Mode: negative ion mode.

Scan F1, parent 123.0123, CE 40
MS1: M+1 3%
TOP: m/z 108.9965 [C2H5O3S- (loss of CH2)]
HIGH: m/z 60.9753 [CHOS- (loss of C2H6O2)] / 90.9860 [C2H3O2S- (loss of CH4O)]
MID: m/z 76.9702 [CHO2S- (loss of C2H6O)] / 94.9809 [CH3O3S- (loss of C2H4)] / 123.0124 [C3H7O3S- (precursor)]
ID: Best ion formula, uncertain: C3H7O3S-. Confidence 0.63. It comes off at 14.8 min.

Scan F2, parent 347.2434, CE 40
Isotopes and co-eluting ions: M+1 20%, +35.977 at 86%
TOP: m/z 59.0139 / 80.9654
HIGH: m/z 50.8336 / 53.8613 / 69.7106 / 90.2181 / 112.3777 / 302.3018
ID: Best ion formula, uncertain: C18H35O6-. This scan alone may not settle the call. Much of the strong signal is not assigned to this ion. It comes off at 14.8 min.

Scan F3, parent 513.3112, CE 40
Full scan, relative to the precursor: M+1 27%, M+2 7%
TOP: m/z 96.9604 [HO4S-] / 513.3107 [C24H49O9S- (precursor)]
MID: m/z 79.9576 / 302.2862
LOW: m/z 57.0352 [C3H5O-] / 78.9593 / 95.9523 / 122.9760 [C2H3O4S-] / 202.2128 / 333.8073
ID: [M-H]- of C24H50O9S; a weak lead is CCCCCCCCCCCCCCOCCOCCOCCOCCOCCOS(=O)(=O)O or something close to it. Confidence 0.51. It comes off at 14.8 min.
Chance of each structure for C24H50O9S [M-H]-: CCCCCCCCCCCCCCOCCOCCOCCOCCOCCOS(=O)(=O)O, p=0.26; CCCCCCCCCCCCOCC(C)OCC(C)OCCOCCOCCOS(=O)(=O)O (in silico), p=0.04; not listed, p=0.70

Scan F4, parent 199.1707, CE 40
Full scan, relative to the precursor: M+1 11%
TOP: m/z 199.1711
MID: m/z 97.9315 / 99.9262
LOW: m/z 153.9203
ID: Best ion formula, uncertain: C12H23O2-. It comes off at 14.8 min.

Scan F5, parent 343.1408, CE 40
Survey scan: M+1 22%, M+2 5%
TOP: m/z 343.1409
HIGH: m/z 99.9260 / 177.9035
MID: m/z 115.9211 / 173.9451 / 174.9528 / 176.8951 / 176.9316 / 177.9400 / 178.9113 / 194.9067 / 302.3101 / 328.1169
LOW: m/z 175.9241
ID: Likely metal adduct ion. Confidence 0.76. It comes off at 14.8 min.

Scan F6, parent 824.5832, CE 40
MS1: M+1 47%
TOP: m/z 255.2338 [C16H31O2-] / 329.2481 / 480.3098 [C23H47NO7P-]
HIGH: m/z 78.9593 [O3P-] / 302.3042
MID: m/z 162.9999 / 182.1479
ID: C46H83NO9P-; most likely C45H82NO7P as [M+HCOO]-. No structure assigned. Confidence 0.86. It comes off at 14.8 min.

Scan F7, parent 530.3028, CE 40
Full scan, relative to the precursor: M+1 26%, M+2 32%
TOP: m/z 255.2335 [C16H31O2-] / 305.2489 / 480.3106
HIGH: m/z 78.9592 / 302.2927
MID: m/z 149.1342 [C11H17-] / 152.9962 / 224.0695 / 363.3490 / 462.9912
ID: Likely the lipid LPC 16:0 (C24H50NO7P, [M+Cl]-). Confidence 0.83. It comes off at 14.8 min.

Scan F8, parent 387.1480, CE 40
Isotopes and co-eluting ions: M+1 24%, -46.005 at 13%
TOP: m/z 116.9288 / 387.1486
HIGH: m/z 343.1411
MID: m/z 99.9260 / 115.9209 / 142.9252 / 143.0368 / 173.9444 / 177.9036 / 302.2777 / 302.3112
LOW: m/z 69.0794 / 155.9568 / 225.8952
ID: Reads as iron adduct ion (FeC17H31O6-). Confidence 0.52. It comes off at 14.8 min.

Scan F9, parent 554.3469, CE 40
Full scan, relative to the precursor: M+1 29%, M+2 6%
TOP: m/z 255.2336 [C16H31O2-] / 480.3100 [C23H47NO7P- (loss of C3H6O2)]
HIGH: m/z 59.0140 [C2H3O2-]
MID: m/z 78.9593 [O3P-] / 224.0691 [C7H15NO5P-]
ID: Likely the lipid LPC 16:0 (C24H50NO7P, [M+CH3COO]-). Confidence 0.76. It comes off at 14.8 min.

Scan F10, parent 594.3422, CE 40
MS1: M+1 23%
TOP: m/z 78.9591 [O3P-] / 99.0089 [C4H3O3-]
HIGH: m/z 73.0679 / 75.9608 / 101.0246 [C4H5O3-] / 140.9613 / 160.7989 / 255.2335 [C16H31O2-] / 302.2955
ID: Likely the lipid PC 20:1;O2 (C28H54NO10P, [M-H]-). Confidence 0.71. It comes off at 14.8 min.

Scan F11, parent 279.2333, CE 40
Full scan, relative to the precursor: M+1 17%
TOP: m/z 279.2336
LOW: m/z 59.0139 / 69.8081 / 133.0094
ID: Ion formula C18H31O2-; adduct and structure open. Another ion of the same compound would help confirm this. It comes off at 14.9 min.

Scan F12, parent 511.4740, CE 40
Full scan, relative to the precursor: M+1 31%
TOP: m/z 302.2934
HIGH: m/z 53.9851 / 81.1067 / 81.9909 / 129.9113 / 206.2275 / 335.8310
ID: Ion formula C32H63O4-; adduct and structure open. This scan alone may not settle the call. Much of the strong signal is not assigned to this ion. It comes off at 14.9 min.

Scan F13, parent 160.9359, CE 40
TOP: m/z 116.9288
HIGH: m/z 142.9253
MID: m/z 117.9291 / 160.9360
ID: Likely inorganic or metal-containing ion. Confidence 0.80. It comes off at 14.9 min.

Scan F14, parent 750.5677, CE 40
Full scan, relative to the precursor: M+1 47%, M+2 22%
TOP: m/z 255.2336 [C16H31O2-] / 480.3098 [C23H47NO7P-]
MID: m/z 78.9592 [O3P-]
LOW: m/z 224.0703 [C7H15NO5P-] / 255.2651
ID: Best ion formula, uncertain: C40H81NO9P-. Confidence 0.84. It comes off at 14.9 min.

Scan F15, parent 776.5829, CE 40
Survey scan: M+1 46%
TOP: m/z 255.2339 [C16H31O2-] / 281.2493 [C18H33O2-] / 506.3258 [C25H49NO7P-]
MID: m/z 78.9593 [O3P-] / 224.0702 [C7H15NO5P-]
ID: Best ion formula, uncertain: C42H83NO9P-. Confidence 0.81. It comes off at 14.9 min.

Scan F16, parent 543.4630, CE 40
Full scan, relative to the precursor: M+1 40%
TOP: m/z 255.2336 [C16H31O2-]
MID: m/z 302.2791
LOW: m/z 126.1387 / 256.2377
ID: Best ion formula, uncertain: C32H63O6-. This scan alone may not settle the call. Confidence 0.89. It comes off at 14.9 min.

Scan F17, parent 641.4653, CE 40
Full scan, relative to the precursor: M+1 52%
TOP: m/z 305.2488 [C20H33O2-]
HIGH: m/z 397.1730
MID: m/z 302.2780 / 349.6660 / 385.2745
ID: Best ion formula, uncertain: C36H65O9-. Confidence 0.55. It comes off at 14.9 min.
Chance of each structure for C35H64O7 [M+HCOO]-: Goniothalamicin, CCCCCCCCCCCCCCC(O)C1CCC(C(O)CCC(O)CCCCCC(O)CC2=CC(C)OC2=O)O1, p=0.11; Annonacin, CCCCCCCCCCCCC(O)C1CCC(C(O)CCCCC(O)CCCCCC(O)CC2=CC(C)OC2=O)O1, p=0.03; not listed, p=0.86

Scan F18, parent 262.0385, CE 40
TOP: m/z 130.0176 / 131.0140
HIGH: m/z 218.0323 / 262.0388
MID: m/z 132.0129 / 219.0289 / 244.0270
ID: Likely metal adduct ion. Confidence 0.60. It comes off at 14.9 min.

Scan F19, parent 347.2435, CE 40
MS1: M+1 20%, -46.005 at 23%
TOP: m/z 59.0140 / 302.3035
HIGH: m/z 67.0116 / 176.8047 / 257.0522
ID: Best ion formula, uncertain: C18H35O6-. This scan alone may not settle the call. Much of the strong signal is not assigned to this ion. It comes off at 15.0 min.

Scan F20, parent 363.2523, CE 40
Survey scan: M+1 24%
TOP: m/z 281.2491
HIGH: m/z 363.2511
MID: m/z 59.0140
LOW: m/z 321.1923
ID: Candidate ion formulas, none certain: C20H34F3O2- (65% of fragment height). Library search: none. It comes off at 15.0 min.

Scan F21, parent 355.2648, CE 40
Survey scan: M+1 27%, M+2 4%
TOP: m/z 355.2652 [C24H35O2- (precursor)]
HIGH: m/z 311.2749 [C23H35- (loss of CO2)]
MID: m/z 59.0141 [C2H3O2-]
LOW: m/z 52.9744 / 65.9037 / 71.0140 [C3H3O2-] / 99.9260 / 117.0366 / 167.8763 / 217.1225 / 257.2286 [C19H29- (loss of C5H6O2)] / 277.2203 / 302.3007 / 311.1081
ID: Tentatively the lipid FA 24:6 (C24H36O2, [M-H]-). Confidence 0.60. It comes off at 15.0 min.

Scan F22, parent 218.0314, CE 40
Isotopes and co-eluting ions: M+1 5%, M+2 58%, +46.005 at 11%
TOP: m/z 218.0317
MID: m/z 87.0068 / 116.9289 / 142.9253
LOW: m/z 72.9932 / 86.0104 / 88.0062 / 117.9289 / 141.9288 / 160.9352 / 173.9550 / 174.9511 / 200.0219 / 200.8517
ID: Likely inorganic or metal-containing ion. This scan alone may not settle the call. Confidence 0.78. It comes off at 15.0 min.

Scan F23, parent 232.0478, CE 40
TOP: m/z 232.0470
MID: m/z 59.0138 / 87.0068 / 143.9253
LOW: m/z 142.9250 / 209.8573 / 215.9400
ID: Likely inorganic or metal-containing ion. This scan alone may not settle the call. Confidence 0.78. It comes off at 15.0 min.

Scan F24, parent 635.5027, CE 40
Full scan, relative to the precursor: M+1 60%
TOP: m/z 281.2489 [C18H33O2-] / 331.2645 [C22H35O2-] / 635.5034 [C40H68NaO4- (precursor)]
MID: m/z 55.0132 / 59.0140 [C2H3O2-] / 302.2937 / 518.3887
ID: Best ion formula, uncertain: C40H68NaO4-. Another ion of the same compound would help confirm this. Confidence 0.62. It comes off at 15.1 min.

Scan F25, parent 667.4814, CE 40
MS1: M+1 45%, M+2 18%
TOP: m/z 331.2642 [C22H35O2-]
HIGH: m/z 78.0016 / 136.0227 / 567.4380
ID: Best ion formula, uncertain: C38H67O9-. This scan alone may not settle the call. Confidence 0.69. It comes off at 15.1 min.

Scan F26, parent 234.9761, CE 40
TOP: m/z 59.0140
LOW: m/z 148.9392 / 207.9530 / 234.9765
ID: Candidate ion formulas, none certain: C6H4ClN2O6- (74% of fragment height). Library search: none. It comes off at 15.1 min.

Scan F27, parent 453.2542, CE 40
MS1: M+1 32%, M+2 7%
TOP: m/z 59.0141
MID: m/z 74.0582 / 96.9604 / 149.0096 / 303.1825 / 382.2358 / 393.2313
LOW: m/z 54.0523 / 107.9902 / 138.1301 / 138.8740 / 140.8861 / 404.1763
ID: Candidate ion formulas, none certain: C21H41O8S- (46% of fragment height). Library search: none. It comes off at 15.2 min.

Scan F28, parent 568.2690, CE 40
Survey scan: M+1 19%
TOP: m/z 78.9593 [O3P-] / 152.9964 [C3H6O5P-]
HIGH: m/z 481.2322
MID: m/z 151.1118 / 179.1658 / 224.8503
ID: Likely the lipid LPS 22:6 (C28H44NO9P, [M-H]-). Confidence 0.85. It comes off at 15.2 min.

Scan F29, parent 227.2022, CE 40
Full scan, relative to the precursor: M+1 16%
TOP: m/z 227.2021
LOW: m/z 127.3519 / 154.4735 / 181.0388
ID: Ion formula C14H27O2-; adduct and structure open. This scan alone may not settle the call. It comes off at 15.2 min.

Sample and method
Organism: Mus musculus
Instrument: Thermo Q Exactive HF hybrid Orbitrap
Study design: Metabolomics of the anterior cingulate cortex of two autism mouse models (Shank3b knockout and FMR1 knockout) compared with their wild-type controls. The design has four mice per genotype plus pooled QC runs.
Sample: material: anterior cingulate cortex; genotype: FMR1 knockout; treatment: KO
Study: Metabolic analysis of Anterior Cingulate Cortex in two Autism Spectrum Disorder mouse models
